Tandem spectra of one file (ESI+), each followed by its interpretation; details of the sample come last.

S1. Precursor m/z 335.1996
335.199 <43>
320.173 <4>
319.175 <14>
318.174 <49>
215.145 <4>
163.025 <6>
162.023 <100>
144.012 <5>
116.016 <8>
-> Tentative composition C15H31N2O4S+. Retention time: 227 s.
Annotated peaks: m/z 116.016 C4H6NOS+; m/z 144.012 C5H6NO2S+ loss of C10H25NO2; m/z 162.023 C5H8NO3S+ loss of C10H23NO; m/z 215.145 C12H23OS+ loss of C3H8N2O3; m/z 318.174 C15H28NO4S+ loss of NH3; m/z 335.199 C15H31N2O4S+ precursor

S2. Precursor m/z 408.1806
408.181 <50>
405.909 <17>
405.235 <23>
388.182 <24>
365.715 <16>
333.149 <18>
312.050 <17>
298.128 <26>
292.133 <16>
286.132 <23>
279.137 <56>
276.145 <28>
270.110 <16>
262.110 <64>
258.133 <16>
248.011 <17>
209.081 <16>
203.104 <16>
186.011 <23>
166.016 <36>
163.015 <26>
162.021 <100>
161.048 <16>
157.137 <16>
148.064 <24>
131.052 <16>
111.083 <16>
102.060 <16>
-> Tentative composition C16H30N3O7S+. Retention time: 137 s.
Ranked candidates for C16H29N3O7S [M+H]+: CCCC(CCO)SCC(NC(=O)CCC(N)C(=O)O)C(=O)NCC(=O)O: 38%; CC(O)CCCCSCC(NC(=O)CCC(N)C(=O)O)C(=O)NCC(=O)O (in silico): 3%; none of these: 59%
Annotated peaks: m/z 131.052 C6H11OS+; m/z 162.021 C5H8NO3S+; m/z 166.016 C4H8NO4S+; m/z 209.081 C11H13O4+ loss of C5H17N3O3S; m/z 258.133 C12H20NO5+ loss of C4H10N2O2S; m/z 276.145 C12H22NO6+ loss of C4H8N2OS; m/z 279.137 C11H23N2O4S+ loss of C5H7NO3; m/z 298.128 C14H20NO6+ loss of C2H10N2OS; m/z 333.149 C14H25N2O5S+ loss of C2H5NO2; m/z 408.181 C16H30N3O7S+ precursor

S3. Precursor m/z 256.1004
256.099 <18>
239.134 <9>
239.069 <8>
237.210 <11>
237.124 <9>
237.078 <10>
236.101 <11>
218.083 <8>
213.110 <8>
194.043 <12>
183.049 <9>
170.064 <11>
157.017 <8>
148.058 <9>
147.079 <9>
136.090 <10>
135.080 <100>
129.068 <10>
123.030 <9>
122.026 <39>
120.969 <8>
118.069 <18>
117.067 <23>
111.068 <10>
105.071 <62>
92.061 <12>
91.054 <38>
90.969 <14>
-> Candidate ion formulas, none certain: C12H18NO3S+ (score 0.33, explains 67%). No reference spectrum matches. Retention time: 129 s.

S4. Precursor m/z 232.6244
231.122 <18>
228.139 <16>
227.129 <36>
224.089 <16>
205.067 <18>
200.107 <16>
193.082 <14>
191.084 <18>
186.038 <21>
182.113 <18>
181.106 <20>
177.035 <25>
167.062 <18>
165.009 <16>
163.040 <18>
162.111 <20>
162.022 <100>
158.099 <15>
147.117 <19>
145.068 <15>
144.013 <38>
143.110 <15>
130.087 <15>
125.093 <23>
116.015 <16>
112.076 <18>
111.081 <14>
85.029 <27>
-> No formula scored well. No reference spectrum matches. Retention time: 146 s.

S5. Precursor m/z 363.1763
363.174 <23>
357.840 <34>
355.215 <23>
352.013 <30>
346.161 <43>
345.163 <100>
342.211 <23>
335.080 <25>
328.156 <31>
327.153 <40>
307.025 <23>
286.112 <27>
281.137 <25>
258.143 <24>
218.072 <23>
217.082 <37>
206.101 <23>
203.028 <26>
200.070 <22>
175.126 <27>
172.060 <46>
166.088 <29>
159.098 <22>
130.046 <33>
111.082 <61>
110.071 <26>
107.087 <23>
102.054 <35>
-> Mass differences fit 2 H2O to 327.153. Small ions: 111.082 C7H11O+, 107.087 C8H11+, 102.054 C4H8NO2+. No formula scored well. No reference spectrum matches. Retention time: 125 s.

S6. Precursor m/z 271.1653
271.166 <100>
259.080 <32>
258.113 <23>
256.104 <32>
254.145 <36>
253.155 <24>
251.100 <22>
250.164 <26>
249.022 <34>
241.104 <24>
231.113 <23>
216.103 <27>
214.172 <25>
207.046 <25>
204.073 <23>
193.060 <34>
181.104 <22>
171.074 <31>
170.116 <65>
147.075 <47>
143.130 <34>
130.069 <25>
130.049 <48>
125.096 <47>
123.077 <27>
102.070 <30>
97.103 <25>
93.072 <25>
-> Tentative composition C13H23N2O4+. This ion alone may not settle the call. Some main peaks are unassigned, so the spectrum may be mixed. Retention time: 154 s.

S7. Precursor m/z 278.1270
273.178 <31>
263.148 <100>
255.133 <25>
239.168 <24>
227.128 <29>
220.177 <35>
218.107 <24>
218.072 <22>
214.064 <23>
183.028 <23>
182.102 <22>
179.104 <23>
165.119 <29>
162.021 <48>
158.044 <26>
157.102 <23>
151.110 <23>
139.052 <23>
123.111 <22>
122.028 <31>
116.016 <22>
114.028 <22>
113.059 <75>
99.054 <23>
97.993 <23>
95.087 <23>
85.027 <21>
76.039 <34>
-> Mass differences fit C2H4O2 to 218.107. Small ions: 95.087 C7H11+, 76.039 C2H6NO2+. No formula scored well. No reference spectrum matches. Retention time: 182 s.

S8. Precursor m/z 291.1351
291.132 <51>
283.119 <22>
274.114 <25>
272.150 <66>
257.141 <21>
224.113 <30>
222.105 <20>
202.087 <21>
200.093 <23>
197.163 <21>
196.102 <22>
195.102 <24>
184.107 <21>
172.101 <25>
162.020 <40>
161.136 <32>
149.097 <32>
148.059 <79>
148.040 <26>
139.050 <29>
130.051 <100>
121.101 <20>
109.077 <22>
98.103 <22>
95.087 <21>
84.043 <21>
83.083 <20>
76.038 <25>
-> Small ions: 109.077 C6H9N2+, 95.087 C7H11+, 76.038 C2H6NO2+. No formula scored well. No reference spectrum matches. Retention time: 177 s.

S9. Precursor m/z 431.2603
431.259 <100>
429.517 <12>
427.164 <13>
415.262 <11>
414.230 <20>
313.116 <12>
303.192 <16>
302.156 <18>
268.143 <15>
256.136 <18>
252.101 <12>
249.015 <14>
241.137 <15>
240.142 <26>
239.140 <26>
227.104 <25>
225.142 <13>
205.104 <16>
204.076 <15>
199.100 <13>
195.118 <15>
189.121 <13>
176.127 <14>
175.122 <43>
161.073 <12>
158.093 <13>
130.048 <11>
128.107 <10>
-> No formula scored well. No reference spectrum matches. Retention time: 109 s.

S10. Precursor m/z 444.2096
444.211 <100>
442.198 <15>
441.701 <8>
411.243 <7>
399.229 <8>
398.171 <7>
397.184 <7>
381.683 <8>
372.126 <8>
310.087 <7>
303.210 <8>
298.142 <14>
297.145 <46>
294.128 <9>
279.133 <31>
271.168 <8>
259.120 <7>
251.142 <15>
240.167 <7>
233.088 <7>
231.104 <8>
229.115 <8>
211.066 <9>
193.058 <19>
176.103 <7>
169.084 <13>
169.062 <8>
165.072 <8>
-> Mass differences fit C2H6O to 398.171. No formula scored well. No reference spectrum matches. Retention time: 205 s.

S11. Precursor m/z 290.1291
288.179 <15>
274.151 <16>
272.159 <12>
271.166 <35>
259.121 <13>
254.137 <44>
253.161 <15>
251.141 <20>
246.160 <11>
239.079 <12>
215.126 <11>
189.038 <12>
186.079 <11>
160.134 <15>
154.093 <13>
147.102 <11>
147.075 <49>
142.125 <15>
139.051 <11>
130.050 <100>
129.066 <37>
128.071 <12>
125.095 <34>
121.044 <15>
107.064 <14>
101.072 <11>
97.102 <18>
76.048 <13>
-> Small ions: 147.075 C5H11N2O3+, 101.072 C4H9N2O+, 97.102 C7H13+. No formula scored well. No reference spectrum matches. Retention time: 163 s.

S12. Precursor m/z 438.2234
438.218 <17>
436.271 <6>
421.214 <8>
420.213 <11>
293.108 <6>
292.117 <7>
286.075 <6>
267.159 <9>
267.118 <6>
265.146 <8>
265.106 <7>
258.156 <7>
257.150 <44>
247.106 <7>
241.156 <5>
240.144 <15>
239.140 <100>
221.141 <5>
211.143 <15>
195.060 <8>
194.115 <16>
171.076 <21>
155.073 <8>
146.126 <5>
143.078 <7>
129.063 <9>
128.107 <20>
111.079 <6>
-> Mass differences fit H2O to 420.213. Candidate ion formulas, none certain: C21H32N3O7+ (score 0.48, explains 89%). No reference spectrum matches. Retention time: 172 s.

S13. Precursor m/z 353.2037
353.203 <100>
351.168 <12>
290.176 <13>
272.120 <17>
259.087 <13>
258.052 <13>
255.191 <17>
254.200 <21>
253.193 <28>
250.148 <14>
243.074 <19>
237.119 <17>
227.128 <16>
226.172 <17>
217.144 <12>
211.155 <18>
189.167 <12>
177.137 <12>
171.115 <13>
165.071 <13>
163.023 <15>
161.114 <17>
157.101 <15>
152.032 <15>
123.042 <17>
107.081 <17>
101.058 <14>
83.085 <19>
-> Likely formula C16H30N2O5 ([M+Na]+, ion C16H30N2NaO5+). Class: Carboxylic acids and derivatives. This ion alone may not settle the call. Retention time: 240 s.
Annotated peaks: m/z 83.085 C6H11+; m/z 101.058 C5H9O2+; m/z 152.032 C5H7NNaO3+; m/z 157.101 C12H13+ loss of C4H17N2NaO5; m/z 165.071 C13H9+ loss of C3H21N2NaO5; m/z 217.144 C11H21O4+ loss of C5H9N2NaO; m/z 237.119 C10H18N2NaO3+ loss of C6H12O2; m/z 253.193 C14H25N2O2+ loss of C2H5NaO3; m/z 255.191 C13H28NaO3+ loss of C3H2N2O2; m/z 290.176 C15H25NNaO3+ loss of CH5NO2; m/z 353.203 C16H30N2NaO5+ precursor

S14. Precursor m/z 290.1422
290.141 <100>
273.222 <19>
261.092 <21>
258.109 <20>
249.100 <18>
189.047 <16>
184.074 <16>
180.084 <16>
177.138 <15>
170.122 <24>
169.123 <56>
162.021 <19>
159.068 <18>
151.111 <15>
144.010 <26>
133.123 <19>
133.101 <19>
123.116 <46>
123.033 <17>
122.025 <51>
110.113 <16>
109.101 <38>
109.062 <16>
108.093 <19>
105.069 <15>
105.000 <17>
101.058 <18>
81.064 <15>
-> Small ions: 133.123 C7H17O2+. Candidate ion formulas, none certain: C13H24NO4S+ (score 0.16, explains 73%). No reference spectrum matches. Retention time: 191 s.

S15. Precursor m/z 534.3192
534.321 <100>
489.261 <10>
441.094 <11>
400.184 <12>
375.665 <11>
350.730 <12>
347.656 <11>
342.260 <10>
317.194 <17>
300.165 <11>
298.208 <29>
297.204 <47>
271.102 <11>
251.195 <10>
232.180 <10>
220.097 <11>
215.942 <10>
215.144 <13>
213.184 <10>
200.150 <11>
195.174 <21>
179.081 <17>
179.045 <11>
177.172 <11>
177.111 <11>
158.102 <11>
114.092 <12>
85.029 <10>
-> Mass differences fit C2H7N to 489.261. Small ions: 85.029 C4H5O2+. No formula scored well. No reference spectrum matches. Retention time: 227 s.

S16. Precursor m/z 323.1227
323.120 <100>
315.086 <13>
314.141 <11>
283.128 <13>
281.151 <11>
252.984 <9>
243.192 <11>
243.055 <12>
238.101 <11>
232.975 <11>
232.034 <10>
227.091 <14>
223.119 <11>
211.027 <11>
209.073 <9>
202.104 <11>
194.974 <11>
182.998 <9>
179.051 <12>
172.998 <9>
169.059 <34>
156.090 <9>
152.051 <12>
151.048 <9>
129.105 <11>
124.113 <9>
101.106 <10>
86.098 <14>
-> Tentative composition C13H20N2NaO6+. This ion alone may not settle the call. Retention time: 130 s.
Annotated peaks: m/z 86.098 C5H12N+; m/z 101.106 C5H13N2+; m/z 124.113 C8H14N+ loss of C5H6NNaO6; m/z 152.051 C11H6N+ loss of C2H14NNaO6; m/z 169.059 C5H10N2NaO3+ loss of C8H10O3; m/z 202.104 C7H17NNaO4+ loss of C6H3NO2; m/z 223.119 C9H19O6+ loss of C4HN2Na; m/z 323.120 C13H20N2NaO6+ precursor

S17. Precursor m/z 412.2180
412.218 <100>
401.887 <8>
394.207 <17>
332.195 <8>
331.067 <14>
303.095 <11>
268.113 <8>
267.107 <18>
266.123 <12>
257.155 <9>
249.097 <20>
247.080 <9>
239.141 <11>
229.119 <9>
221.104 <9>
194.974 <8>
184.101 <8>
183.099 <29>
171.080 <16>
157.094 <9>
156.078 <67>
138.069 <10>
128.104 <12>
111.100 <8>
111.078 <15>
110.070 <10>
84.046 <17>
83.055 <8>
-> Mass differences fit H2O to 394.207. Small ions: 84.046 C4H6NO+. Possible markers: 84.046 (glutamate or glutamine fragment). No formula scored well. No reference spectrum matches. Retention time: 87 s.

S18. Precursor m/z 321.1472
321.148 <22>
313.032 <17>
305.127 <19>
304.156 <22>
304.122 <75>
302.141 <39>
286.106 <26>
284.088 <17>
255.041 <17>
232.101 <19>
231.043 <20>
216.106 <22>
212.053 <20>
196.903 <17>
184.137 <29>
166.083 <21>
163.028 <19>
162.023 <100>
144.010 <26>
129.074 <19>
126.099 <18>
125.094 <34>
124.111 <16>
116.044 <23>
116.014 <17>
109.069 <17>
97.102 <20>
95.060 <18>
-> Mass differences fit NH3 to 304.122. Small ions: 97.102 C7H13+. No formula scored well. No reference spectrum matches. Retention time: 178 s.

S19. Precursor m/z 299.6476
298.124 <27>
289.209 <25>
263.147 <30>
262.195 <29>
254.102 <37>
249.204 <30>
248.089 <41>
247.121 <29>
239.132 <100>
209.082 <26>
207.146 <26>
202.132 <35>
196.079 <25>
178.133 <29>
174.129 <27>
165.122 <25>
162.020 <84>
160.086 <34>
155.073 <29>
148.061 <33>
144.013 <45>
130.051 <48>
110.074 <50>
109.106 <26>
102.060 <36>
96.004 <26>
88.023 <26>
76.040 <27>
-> Small ions: 76.040 C2H6NO2+. No formula scored well. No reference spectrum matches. Retention time: 145 s.

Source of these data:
Organism or sample type: Homo sapiens
MS platform: maXis
Preparation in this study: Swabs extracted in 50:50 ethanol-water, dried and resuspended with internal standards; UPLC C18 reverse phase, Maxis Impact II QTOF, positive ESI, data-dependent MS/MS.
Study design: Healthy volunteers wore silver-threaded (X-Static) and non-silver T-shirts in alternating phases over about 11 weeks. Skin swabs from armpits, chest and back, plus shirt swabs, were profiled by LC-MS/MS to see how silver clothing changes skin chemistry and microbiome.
Sample: clinical group: healthy; method: reverse phase C18, positive ESI, Maxis Impact II; time: Week 7; material: skin swab, armpit
Data set: Lululemon clothes study
Accession: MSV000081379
